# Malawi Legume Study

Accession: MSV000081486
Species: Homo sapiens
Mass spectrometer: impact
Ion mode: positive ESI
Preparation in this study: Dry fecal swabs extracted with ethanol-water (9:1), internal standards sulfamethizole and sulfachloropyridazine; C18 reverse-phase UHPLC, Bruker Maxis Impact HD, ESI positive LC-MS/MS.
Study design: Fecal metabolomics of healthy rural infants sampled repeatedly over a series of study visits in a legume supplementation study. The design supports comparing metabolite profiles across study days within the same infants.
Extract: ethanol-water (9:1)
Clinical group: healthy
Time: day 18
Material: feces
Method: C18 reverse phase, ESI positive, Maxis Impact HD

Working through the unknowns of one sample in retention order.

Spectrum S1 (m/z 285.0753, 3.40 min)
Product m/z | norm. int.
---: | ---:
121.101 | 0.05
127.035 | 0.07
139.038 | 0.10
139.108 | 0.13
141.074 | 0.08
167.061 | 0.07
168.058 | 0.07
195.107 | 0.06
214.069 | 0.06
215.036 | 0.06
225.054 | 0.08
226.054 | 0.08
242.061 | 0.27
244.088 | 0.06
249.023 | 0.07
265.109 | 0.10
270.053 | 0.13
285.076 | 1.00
Tentative composition C16H13O5+.

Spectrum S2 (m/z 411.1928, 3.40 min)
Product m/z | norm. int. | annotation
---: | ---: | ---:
140.987 | 0.06 | 
145.028 | 0.33 | C9H5O2+
147.046 | 0.26 | C9H7O2+
165.947 | 0.08 | 
167.094 | 0.07 | C6H15O5+
177.055 | 1.00 | C10H9O3+
198.110 | 0.06 | 
199.033 | 0.06 | 
235.143 | 0.17 | 
236.148 | 0.07 | 
265.097 | 0.08 | C16H13N2O2+
265.159 | 0.12 | C19H21O+
265.981 | 0.07 | 
299.170 | 0.06 | 
328.940 | 0.08 | 
363.119 | 0.06 | 
370.879 | 0.06 | 
411.199 | 0.22 | 
C23H27N2O5+; most likely C23H26N2O5 as [M+H]+. No structure assigned. Likely class: Cinnamic acids and derivatives. Estimated probability 0.80.
Ranked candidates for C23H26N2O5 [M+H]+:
- COc1cc(C=CC(=O)NCCCCNC(=O)C=Cc2ccc(O)cc2)ccc1O (39%)
- Coumaroyl feruloylputrescine, COc1cc(C=CC(=O)N(CCCCN)C(=O)C=Cc2ccc(O)cc2)ccc1O (4%)
- none of these (57%)

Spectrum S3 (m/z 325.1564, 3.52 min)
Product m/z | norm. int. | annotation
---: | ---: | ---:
105.074 | 0.07 | 
115.966 | 0.06 | 
123.043 | 0.12 | C7H7O2+
137.061 | 0.06 | C8H9O2+
144.081 | 1.00 | C10H10N+
145.084 | 0.16 | 
161.103 | 0.16 | 
175.126 | 0.06 | 
179.104 | 0.05 | 
235.069 | 0.06 | 
250.048 | 0.06 | 
264.214 | 0.08 | 
268.910 | 0.05 | 
277.091 | 0.05 | 
281.001 | 0.06 | 
308.128 | 0.10 | C19H18NO3+ (NH3 lost)
319.993 | 0.06 | 
325.159 | 0.30 | C19H21N2O3+ (precursor)
C19H21N2O3+; most likely C19H20N2O3 as [M+H]+. No structure assigned. Likely class: Indoles and derivatives. Estimated probability 0.80.
Ranked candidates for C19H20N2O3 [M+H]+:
- N-[2-(1H-indol-3-yl)ethyl]-2-(4-methoxyphenoxy)acetamide, COc1ccc(OCC(=O)NCCc2c[nH]c3ccccc23)cc1 (9%)
- O=C(CCc1ccc(O)c(O)c1)NCCc1c[nH]c2ccccc12 (in silico) (4%)
- O=C(CCc1cc(O)cc(O)c1)NCCc1c[nH]c2ccccc12 (in silico) (3%)
- none of these (84%)

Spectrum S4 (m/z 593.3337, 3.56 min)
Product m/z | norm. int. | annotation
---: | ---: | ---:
164.072 | 0.05 | C9H10NO2+
211.127 | 0.13 | C7H19N2O5+
271.152 | 0.07 | C14H23O5+
277.143 | 0.06 | 
285.160 | 0.14 | 
293.039 | 0.05 | 
325.153 | 0.05 | 
343.168 | 0.97 | 
344.172 | 0.75 | 
345.185 | 0.12 | 
442.283 | 0.05 | 
467.248 | 0.06 | 
468.257 | 0.15 | C31H34NO3+
469.251 | 0.21 | 
470.272 | 0.08 | C31H36NO3+
590.318 | 0.08 | 
591.316 | 0.26 | 
593.335 | 1.00 | C33H45N4O6+ (precursor)
C33H45N4O6+; most likely C33H44N4O6 as [M+H]+. No structure assigned. Likely class: Tetrapyrroles and derivatives. Estimated probability 0.82.
Ranked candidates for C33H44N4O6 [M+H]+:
- CCC1=C(C)C(=O)NC1CC1=NC(=Cc2[nH]c(CC3NC(=O)C(CC)C3C)c(C)c2CCC(=O)O)C(CCC(=O)O)=C1C (in silico) (12%)
- CCC=C(C)C(Cc1[nH]c(C=C2N=C(CC3NC(=O)C(C)=C3CC)C(C)=C2CCC(=O)O)c(CCC(=O)O)c1C)NC=O (4%)
- none of these (84%)

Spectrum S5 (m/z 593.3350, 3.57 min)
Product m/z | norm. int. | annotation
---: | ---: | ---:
166.086 | 0.06 | C9H12NO2+
180.106 | 0.08 | 
211.124 | 0.04 | C14H15N2+
224.135 | 0.04 | 
271.145 | 0.03 | C16H19N2O2+
283.139 | 0.05 | C12H19N4O4+
285.161 | 0.13 | C17H21N2O2+
299.181 | 0.04 | C23H23+
343.165 | 0.67 | 
344.173 | 0.73 | 
345.182 | 0.42 | C19H25N2O4+
346.183 | 0.04 | 
468.253 | 0.13 | 
469.261 | 0.09 | C28H37O6+
470.266 | 0.21 | 
471.272 | 0.06 | 
591.319 | 0.35 | 
593.336 | 1.00 | C33H45N4O6+ (precursor)
C33H45N4O6+; most likely C33H44N4O6 as [M+H]+. No structure assigned. Likely class: Tetrapyrroles and derivatives. Estimated probability 0.85.
Ranked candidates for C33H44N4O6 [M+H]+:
- CCC1=C(C)C(=O)NC1CC1=NC(=Cc2[nH]c(CC3NC(=O)C(CC)C3C)c(C)c2CCC(=O)O)C(CCC(=O)O)=C1C (in silico) (12%)
- CCC=C(C)C(Cc1[nH]c(C=C2N=C(CC3NC(=O)C(C)=C3CC)C(C)=C2CCC(=O)O)c(CCC(=O)O)c1C)NC=O (4%)
- none of these (84%)

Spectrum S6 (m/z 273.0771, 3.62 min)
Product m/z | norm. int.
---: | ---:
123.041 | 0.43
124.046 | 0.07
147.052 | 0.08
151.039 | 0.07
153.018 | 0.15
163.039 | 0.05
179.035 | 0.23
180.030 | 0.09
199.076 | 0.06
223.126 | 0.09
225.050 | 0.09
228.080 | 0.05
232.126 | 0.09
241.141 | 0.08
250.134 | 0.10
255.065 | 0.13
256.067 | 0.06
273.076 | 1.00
C15H13O5+; most likely C15H12O5 as [M+H]+. No structure assigned.

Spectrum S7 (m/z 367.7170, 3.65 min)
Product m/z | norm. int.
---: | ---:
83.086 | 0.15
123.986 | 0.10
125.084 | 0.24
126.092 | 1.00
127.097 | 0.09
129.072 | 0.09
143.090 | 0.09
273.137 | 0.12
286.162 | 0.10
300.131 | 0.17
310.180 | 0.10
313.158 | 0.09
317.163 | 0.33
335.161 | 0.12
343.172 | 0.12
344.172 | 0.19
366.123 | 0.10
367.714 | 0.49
Low-mass fragments fit 83.086 C6H11+.

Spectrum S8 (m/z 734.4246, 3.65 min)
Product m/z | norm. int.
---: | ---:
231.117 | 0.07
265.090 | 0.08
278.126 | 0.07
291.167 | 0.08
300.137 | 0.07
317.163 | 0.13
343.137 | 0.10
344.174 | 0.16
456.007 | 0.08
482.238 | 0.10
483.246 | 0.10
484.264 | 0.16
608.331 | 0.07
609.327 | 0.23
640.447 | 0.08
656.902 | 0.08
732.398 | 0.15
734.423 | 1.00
Tentative formulas, best first: C36H65NO12P+ 0.14.
